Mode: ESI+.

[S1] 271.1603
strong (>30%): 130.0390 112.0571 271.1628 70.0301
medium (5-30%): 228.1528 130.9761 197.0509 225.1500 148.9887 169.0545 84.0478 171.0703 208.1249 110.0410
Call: Neutral losses: HNCO to 228.1528. Retention time: 1.7 min.

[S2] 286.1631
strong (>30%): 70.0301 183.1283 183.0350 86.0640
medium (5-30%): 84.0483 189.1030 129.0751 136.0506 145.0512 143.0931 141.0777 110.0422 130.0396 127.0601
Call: Low-mass fragments fit 143.0931 C5H11N4O+. Retention time: 1.4 min.

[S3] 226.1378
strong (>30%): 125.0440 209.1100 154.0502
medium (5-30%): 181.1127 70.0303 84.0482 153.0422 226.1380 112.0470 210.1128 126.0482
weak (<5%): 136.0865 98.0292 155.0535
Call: Neutral losses: NH3 to 209.1100. Retention time: 0.3 min.

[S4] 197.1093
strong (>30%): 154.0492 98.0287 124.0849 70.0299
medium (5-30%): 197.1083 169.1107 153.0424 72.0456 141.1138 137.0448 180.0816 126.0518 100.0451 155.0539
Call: Neutral losses: NH3 to 180.0816. Retention time: 0.2 min.

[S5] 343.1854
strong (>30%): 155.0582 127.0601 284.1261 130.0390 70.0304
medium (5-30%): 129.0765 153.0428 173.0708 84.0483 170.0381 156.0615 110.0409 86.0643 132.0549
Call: Not annotated. Retention time: 1.0 min.

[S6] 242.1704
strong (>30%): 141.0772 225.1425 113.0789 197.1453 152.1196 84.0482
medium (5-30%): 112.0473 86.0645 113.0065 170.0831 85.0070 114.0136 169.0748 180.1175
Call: Neutral losses: NH3 to 225.1425. Retention time: 0.7 min.

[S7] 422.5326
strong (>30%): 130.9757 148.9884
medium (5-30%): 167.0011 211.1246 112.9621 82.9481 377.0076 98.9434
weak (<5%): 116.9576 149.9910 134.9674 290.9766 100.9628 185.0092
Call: Reads as inorganic or metal-containing ion. (p = 0.80). Retention time: 0.2 min.

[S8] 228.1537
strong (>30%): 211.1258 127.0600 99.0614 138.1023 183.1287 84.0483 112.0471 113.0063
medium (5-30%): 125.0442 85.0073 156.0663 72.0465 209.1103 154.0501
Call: Neutral losses: NH3 to 211.1258. Low-mass fragments fit 138.1023 C7H12N3+. Retention time: 0.4 min.

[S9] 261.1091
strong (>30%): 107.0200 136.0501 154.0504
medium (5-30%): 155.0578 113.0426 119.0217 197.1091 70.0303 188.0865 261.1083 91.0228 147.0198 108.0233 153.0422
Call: Low-mass fragments fit 154.0504 C7H8NO3+, 136.0501 C6H6N3O+. Retention time: 1.6 min.

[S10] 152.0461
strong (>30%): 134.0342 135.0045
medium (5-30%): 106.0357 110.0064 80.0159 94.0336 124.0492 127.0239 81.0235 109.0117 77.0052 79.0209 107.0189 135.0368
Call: Ion formula probably C6H6N3O2+. This scan alone may not settle the call. Retention time: 0.3 min.

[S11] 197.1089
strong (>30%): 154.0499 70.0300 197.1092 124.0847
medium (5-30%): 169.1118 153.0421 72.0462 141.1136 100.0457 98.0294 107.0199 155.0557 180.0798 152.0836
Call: Unassigned. Retention time: 1.7 min.

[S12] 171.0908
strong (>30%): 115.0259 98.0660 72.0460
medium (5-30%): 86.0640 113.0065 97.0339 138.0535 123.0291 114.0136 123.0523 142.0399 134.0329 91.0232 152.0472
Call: Not annotated. Retention time: 1.0 min.

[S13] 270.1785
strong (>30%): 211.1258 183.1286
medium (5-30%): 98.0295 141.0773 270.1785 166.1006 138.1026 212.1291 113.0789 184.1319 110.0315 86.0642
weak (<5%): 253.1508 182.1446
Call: No confident match or formula. Retention time: 0.8 min.

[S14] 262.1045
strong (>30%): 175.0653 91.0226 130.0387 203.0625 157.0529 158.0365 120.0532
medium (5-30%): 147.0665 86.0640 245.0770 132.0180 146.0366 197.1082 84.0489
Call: Neutral losses: NH3 to 245.0770. Low-mass fragments fit 147.0665 C7H7N4+. Retention time: 1.4 min.

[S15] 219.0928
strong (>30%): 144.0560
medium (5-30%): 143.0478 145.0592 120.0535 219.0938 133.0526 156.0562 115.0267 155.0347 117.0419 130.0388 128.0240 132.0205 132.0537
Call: Reads as inorganic or metal-containing ion. This scan alone may not settle the call. (p = 0.76). Retention time: 1.8 min.

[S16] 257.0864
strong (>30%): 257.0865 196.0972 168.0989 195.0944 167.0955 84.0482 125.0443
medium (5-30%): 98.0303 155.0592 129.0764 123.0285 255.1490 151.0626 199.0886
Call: Neutral losses: C5H8O4 to 125.0443. Retention time: 0.3 min.

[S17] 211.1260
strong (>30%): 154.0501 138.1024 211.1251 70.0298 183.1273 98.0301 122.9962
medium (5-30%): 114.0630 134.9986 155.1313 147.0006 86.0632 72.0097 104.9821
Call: Unknown. Retention time: 0.1 min.

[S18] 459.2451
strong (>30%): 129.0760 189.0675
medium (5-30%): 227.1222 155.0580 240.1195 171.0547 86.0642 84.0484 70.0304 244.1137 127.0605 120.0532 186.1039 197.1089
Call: Not annotated. Retention time: 1.4 min.

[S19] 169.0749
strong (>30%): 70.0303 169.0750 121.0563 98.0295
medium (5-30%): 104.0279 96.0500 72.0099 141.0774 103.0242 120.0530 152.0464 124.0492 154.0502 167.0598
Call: Low-mass fragments fit 154.0502 C7H8NO3+. Retention time: 0.6 min.

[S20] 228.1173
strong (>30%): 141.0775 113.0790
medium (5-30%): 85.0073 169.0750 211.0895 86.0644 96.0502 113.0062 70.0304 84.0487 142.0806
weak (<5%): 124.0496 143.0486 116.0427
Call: Neutral losses: NH3 to 211.0895. Retention time: 0.8 min.

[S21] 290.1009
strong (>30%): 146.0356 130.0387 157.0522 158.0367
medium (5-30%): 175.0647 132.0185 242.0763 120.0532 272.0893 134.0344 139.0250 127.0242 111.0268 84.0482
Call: Neutral losses: H2O to 272.0893. Low-mass fragments fit 134.0344 C6H4N3O+. Retention time: 1.1 min.

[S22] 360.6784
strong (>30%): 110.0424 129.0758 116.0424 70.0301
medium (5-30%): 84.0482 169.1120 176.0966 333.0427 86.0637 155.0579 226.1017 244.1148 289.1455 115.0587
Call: Unassigned. Retention time: 1.7 min.

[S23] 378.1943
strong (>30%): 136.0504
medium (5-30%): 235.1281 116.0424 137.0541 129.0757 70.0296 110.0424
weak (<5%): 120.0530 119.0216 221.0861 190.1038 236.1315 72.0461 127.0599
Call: Reads as magnesium adduct ion (MgC11H31N4O7Na+). (p = 0.76). Retention time: 1.7 min.

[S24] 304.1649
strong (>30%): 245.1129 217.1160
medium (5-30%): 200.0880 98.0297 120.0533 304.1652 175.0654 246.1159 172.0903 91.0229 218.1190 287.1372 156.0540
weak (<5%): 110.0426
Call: Reads as magnesium adduct ion (MgC14H29O3Cl+). (p = 0.91). Retention time: 0.8 min.

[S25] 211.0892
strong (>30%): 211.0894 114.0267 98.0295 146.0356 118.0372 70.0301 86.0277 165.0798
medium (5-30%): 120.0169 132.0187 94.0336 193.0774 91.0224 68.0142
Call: Neutral losses: H2O to 193.0774. Retention time: 0.5 min.

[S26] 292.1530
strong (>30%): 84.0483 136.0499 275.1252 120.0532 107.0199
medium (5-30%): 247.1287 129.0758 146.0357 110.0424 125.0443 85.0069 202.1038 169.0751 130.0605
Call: Neutral losses: NH3 to 275.1252. Retention time: 0.4 min.

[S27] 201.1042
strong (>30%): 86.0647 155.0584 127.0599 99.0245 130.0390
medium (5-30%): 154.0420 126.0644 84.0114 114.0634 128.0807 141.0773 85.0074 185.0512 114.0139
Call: No annotation. Retention time: 1.1 min.

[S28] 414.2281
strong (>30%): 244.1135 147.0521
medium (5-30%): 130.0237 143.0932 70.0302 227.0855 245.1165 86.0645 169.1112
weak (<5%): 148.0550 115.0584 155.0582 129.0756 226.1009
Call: Reads as magnesium adduct ion (MgC18H36N3O4S+). (p = 0.63). Retention time: 1.2 min.

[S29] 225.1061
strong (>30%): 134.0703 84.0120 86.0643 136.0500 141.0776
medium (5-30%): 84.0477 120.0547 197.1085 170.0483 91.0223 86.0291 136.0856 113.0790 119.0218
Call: Low-mass fragments fit 141.0776 C5H9N4O+. Retention time: 1.3 min.

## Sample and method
Organism: Staphylococcus sp.
Instrument: impact HD
Study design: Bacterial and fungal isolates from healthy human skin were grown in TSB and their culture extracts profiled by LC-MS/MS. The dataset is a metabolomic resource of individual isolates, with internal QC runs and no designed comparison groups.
Sample: setting: human skin isolate; material: culture extract of skin isolate; medium: TSB; extract: SPE HLB, 100% MeOH elution
Study: Human Skin Microbiome Isolates
Repository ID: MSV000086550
